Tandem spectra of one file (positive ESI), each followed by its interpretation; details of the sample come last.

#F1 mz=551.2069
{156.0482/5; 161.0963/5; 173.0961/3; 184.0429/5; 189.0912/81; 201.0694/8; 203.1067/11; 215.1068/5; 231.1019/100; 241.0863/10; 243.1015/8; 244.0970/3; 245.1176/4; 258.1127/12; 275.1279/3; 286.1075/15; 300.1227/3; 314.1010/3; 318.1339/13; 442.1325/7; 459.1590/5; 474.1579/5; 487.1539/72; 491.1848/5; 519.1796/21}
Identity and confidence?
Best ion formula, uncertain: C26H35N2O9S+. (p = 0.53). tR 410 s.
Peak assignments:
  519.1796 = C25H31N2O8S+
  491.1848 = C24H31N2O7S+
  487.1539 = C24H27N2O7S+
  474.1579 = C24H28NO7S+
  459.1590 = C23H27N2O6S+
  442.1325 = C23H24NO6S+
  318.1339 = C17H20NO5+
  286.1075 = C16H16NO4+
  258.1127 = C15H16NO3+
  245.1176 = C15H17O3+
  231.1019 = C14H15O3+
  215.1068 = C14H15O2+
  203.1067 = C13H15O2+
  189.0912 = C12H13O2+
  184.0429 = C8H10NO2S+
  161.0963 = C11H13O+
  156.0482 = C7H10NOS+

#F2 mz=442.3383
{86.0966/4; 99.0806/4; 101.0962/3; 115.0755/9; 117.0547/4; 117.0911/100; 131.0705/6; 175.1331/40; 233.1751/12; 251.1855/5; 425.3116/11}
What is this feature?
Likely PPG (7), CC(O)COC(C)COC(C)COC(C)COC(C)COC(C)COC(C)CO (C21H44O8, [M+NH4]+). Class: Organooxygen compounds. (p = 0.74). tR 419 s.
Possible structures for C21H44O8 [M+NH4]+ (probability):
  PPG (7), CC(O)COC(C)COC(C)COC(C)COC(C)COC(C)COC(C)CO (0.74)
  CC(O)COCC(C)OCC(C)OCC(C)OCC(C)OCC(C)OCC(C)O (0.04)
  not listed (0.22)
Peak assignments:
  425.3116 = C21H45O8+
  251.1855 = C12H27O5+
  233.1751 = C12H25O4+
  175.1331 = C9H19O3+
  131.0705 = C6H11O3+
  117.0911 = C6H13O2+
  117.0547 = C5H9O3+
  115.0755 = C6H11O2+
  99.0806 = C6H11O+

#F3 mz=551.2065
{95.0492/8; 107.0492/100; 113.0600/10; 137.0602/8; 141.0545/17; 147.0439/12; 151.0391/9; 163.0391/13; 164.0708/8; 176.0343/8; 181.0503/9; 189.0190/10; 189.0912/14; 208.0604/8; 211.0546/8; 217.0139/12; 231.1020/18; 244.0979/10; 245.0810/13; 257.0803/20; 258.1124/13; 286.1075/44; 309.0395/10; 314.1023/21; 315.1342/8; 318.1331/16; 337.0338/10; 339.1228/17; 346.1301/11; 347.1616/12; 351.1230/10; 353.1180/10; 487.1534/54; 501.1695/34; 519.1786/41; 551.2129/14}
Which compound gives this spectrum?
By mass alone: 141.0545 C7H9O3+, 137.0602 C8H9O2+, 113.0600 C6H9O2+, 107.0492 C7H7O+, 95.0492 C6H7O+. Formula candidates: C26H35N2O9S+, score 0.36. tR 424 s.

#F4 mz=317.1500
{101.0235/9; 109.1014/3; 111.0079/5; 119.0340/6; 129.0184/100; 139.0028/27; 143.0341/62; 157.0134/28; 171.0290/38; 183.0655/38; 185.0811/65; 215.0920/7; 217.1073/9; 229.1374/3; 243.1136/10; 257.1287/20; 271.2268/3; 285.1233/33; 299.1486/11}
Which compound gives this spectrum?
Ion C17H21N2O4+, likely [M+H]+ of C17H20N2O4; structure open. (p = 0.86). tR 418 s.
Peak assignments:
  285.1233 = C16H17N2O3+
  257.1287 = C15H17N2O2+
  243.1136 = C14H15N2O2+
  185.0811 = C9H13O4+
  183.0655 = C9H11O4+
  143.0341 = C6H7O4+
  129.0184 = C5H5O4+
  119.0340 = C4H7O4+
  111.0079 = C5H3O3+
  101.0235 = C4H5O3+

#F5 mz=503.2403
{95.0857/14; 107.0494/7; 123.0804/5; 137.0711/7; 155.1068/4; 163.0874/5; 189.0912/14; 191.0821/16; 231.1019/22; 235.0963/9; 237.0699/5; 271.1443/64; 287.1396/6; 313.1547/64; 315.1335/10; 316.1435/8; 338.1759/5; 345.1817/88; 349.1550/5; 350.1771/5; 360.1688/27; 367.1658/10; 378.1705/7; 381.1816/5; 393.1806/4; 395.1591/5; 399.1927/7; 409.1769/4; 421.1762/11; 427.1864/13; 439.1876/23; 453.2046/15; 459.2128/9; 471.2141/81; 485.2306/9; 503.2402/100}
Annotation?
Precursor loses CH4O to 471.2141. By mass alone: 137.0711 C7H9N2O+, 123.0804 C8H11O+, 107.0494 C7H7O+, 95.0857 C7H11+. Formula candidates: C26H35N2O8+, score 0.24. tR 418 s.

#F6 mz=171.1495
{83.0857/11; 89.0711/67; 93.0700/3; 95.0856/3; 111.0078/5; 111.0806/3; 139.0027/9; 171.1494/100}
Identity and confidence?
Ion C9H19N2O+, likely [M+H]+ of C9H18N2O; structure open. (p = 0.88). tR 383 s.
Possible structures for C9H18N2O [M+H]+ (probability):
  3-Cyclohexyl-1,1-dimethylurea, CN(C)C(=O)NC1CCCCC1 (0.14)
  1-Cyclohexyl-3-ethylurea, CCNC(=O)NC1CCCCC1 (0.05)
  not listed (0.81)
Peak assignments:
  171.1494 = precursor
  111.0806 = C7H11O+
  95.0856 = C7H11+
  89.0711 = C3H9N2O+
  83.0857 = C6H11+

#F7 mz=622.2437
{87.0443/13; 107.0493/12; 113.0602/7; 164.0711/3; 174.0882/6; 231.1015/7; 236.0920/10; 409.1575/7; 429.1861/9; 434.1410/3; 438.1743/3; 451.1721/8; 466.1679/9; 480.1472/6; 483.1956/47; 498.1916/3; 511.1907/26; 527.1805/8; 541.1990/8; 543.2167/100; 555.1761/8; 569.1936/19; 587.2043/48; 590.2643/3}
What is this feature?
By mass alone: 113.0602 C6H9O2+, 107.0493 C7H7O+, 87.0443 C4H7O2+. tR 415 s.

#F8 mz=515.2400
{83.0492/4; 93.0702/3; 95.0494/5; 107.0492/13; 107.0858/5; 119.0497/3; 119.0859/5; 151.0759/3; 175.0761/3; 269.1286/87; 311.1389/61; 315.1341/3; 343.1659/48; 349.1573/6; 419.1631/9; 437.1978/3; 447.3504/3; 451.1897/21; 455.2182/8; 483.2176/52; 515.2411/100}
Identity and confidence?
By mass alone: 119.0859 C9H11+, 107.0858 C8H11+, 107.0492 C7H7O+, 95.0494 C6H7O+. tR 418 s.

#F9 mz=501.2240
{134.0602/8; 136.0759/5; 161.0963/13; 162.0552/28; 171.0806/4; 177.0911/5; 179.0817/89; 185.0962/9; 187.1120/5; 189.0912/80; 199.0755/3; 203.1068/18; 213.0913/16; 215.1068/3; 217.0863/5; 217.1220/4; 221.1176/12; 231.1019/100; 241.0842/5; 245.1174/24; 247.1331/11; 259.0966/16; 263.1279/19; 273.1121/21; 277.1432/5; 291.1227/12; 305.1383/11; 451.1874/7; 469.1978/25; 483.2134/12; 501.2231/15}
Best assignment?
Ion C26H33N2O8+, likely [M+H]+ of C26H32N2O8; structure open. (p = 0.88). tR 397 s.
Peak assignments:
  501.2231 = precursor
  483.2134 = C26H31N2O7+
  469.1978 = C25H29N2O7+
  451.1874 = C25H27N2O6+
  305.1383 = C17H21O5+
  291.1227 = C16H19O5+
  277.1432 = C16H21O4+
  273.1121 = C16H17O4+
  263.1279 = C15H19O4+
  259.0966 = C15H15O4+
  247.1331 = C15H19O3+
  245.1174 = C15H17O3+
  231.1019 = C14H15O3+
  221.1176 = C13H17O3+
  217.1220 = C14H17O2+
  217.0863 = C13H13O3+
  213.0913 = C14H13O2+
  203.1068 = C13H15O2+
  189.0912 = C12H13O2+
  187.1120 = C13H15O+
  185.0962 = C13H13O+
  179.0817 = C9H11N2O2+
  177.0911 = C11H13O2+
  171.0806 = C12H11O+
  162.0552 = C9H8NO2+
  161.0963 = C11H13O+
  136.0759 = C8H10NO+
  134.0602 = C8H8NO+

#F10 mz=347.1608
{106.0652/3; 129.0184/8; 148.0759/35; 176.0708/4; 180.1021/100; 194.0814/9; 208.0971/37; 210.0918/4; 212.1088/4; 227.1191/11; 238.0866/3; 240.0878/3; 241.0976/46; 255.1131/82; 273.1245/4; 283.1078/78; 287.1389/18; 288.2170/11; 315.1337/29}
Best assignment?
Ion C18H23N2O5+, likely [M+H]+ of C18H22N2O5; structure open. (p = 0.89). tR 381 s.
Peak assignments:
  315.1337 = C17H19N2O4+
  287.1389 = C16H19N2O3+
  283.1078 = C16H15N2O3+
  273.1245 = C15H17N2O3+
  255.1131 = C15H15N2O2+
  241.0976 = C14H13N2O2+
  227.1191 = C14H15N2O+
  210.0918 = C14H12NO+
  208.0971 = C11H14NO3+
  194.0814 = C10H12NO3+
  180.1021 = C10H14NO2+
  148.0759 = C9H10NO+
  129.0184 = C5H5O4+

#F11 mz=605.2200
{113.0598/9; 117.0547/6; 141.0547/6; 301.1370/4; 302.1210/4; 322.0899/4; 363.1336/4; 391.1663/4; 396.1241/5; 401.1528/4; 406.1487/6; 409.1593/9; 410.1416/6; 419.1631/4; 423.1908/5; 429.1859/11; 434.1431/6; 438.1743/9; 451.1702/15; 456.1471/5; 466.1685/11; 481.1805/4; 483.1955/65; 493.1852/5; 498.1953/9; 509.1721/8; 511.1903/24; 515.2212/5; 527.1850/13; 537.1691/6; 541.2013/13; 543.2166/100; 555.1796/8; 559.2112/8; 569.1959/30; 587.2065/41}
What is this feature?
By mass alone: 141.0547 C7H9O3+, 117.0547 C5H9O3+, 113.0598 C6H9O2+. tR 413 s.

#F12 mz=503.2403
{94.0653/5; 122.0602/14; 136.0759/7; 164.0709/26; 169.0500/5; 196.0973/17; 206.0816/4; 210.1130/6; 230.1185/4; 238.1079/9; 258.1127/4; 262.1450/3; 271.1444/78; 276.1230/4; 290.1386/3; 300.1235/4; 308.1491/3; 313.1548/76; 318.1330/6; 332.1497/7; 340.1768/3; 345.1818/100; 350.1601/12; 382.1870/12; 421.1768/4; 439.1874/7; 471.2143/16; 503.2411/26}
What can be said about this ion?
Ion C26H35N2O8+, likely [M+NH4]+ of C26H31NO8; structure open. A better scan would help confirm this. (p = 0.71). tR 406 s.
Peak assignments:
  503.2411 = precursor
  471.2143 = C25H31N2O7+
  439.1874 = C24H27N2O6+
  382.1870 = C19H28NO7+
  350.1601 = C18H24NO6+
  345.1818 = C19H25N2O4+
  332.1497 = C18H22NO5+
  318.1330 = C17H20NO5+
  313.1548 = C18H21N2O3+
  276.1230 = C15H18NO4+
  271.1444 = C16H19N2O2+
  258.1127 = C15H16NO3+
  238.1079 = C12H16NO4+
  230.1185 = C14H16NO2+
  210.1130 = C11H16NO3+
  196.0973 = C10H14NO3+
  169.0500 = C8H9O4+
  164.0709 = C9H10NO2+
  136.0759 = C8H10NO+
  122.0602 = C7H8NO+
  94.0653 = C6H8N+

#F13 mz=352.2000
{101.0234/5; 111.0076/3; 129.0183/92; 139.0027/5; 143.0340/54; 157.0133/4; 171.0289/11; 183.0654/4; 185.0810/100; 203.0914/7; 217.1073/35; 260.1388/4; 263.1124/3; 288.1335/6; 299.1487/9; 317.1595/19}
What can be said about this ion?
By mass alone: 143.0340 C6H7O4+, 129.0183 C5H5O4+, 101.0234 C4H5O3+. tR 421 s.

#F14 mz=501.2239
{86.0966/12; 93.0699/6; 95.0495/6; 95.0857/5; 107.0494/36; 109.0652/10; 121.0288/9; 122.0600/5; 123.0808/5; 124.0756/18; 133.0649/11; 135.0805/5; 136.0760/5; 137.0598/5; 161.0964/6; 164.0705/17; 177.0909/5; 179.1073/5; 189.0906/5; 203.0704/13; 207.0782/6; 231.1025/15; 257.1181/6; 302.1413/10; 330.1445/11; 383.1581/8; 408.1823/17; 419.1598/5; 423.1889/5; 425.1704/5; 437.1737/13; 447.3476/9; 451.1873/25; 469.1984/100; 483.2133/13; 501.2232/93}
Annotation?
Precursor loses H2O to 483.2133, CH4O to 469.1984. By mass alone: 136.0760 C8H10NO+, 124.0756 C7H10NO+, 123.0808 C8H11O+, 122.0600 C7H8NO+, 109.0652 C7H9O+, 107.0494 C7H7O+, 95.0857 C7H11+, 95.0495 C6H7O+, 93.0699 C7H9+, 86.0966 C5H12N+. tR 384 s.

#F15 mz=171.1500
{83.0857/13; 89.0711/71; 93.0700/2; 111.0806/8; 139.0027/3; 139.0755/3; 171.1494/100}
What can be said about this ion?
Ion C9H19N2O+, likely [M+H]+ of C9H18N2O; structure open. (p = 0.88). tR 402 s.
Possible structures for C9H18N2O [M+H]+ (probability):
  3-Cyclohexyl-1,1-dimethylurea, CN(C)C(=O)NC1CCCCC1 (0.14)
  1-Cyclohexyl-3-ethylurea, CCNC(=O)NC1CCCCC1 (0.05)
  not listed (0.81)
Peak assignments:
  171.1494 = precursor
  111.0806 = C7H11O+
  89.0711 = C3H9N2O+
  83.0857 = C6H11+

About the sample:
Source given for the study: environmental samples
Mass spectrometer: Q Exactive
Run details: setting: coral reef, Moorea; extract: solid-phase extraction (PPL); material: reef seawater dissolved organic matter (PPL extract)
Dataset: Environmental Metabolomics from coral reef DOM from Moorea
